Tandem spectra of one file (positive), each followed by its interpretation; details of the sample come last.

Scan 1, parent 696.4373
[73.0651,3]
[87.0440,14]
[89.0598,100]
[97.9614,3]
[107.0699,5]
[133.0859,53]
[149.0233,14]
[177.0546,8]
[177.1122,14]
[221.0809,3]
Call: [M+NH4]+ of C30H62O16, probably HO-PEG15-OH, OCCOCCOCCOCCOCCOCCOCCOCCOCCOCCOCCOCCOCCOCCOCCO. Retention 4.4 min.
Assigned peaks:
  177.1122 = C8H17O4+ (*CCOCCOCCOCCO)
  177.0546 = C10H9O3+
  149.0233 = C8H5O3+
  107.0699 = C4H11O3+ (*OCCOCCO)
  89.0598 = C4H9O2+ (*CCOCCO)
  87.0440 = C4H7O2+
Possible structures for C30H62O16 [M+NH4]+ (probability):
  HO-PEG15-OH, OCCOCCOCCOCCOCCOCCOCCOCCOCCOCCOCCOCCOCCOCCOCCO 0.87
  other 0.13

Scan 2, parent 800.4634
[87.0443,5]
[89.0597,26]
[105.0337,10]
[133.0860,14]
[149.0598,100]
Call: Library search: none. No confident formula. Low-mass fragments fit 89.0597 C4H9O2+. Often a marker: 89.0597 (polyethylene glycol unit); isomers are possible. Retention 4.4 min.

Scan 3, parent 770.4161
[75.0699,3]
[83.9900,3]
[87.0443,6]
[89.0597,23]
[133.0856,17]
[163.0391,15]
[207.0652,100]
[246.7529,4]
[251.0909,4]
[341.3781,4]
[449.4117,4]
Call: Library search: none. No confident formula. Low-mass fragments fit 89.0597 C4H9O2+, 87.0443 C4H7O2+. Often a marker: 89.0597 (polyethylene glycol unit); isomers are possible. Retention 4.4 min.

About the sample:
Source given for the study: environmental samples
Mass spectrometer: Q Exactive
Method: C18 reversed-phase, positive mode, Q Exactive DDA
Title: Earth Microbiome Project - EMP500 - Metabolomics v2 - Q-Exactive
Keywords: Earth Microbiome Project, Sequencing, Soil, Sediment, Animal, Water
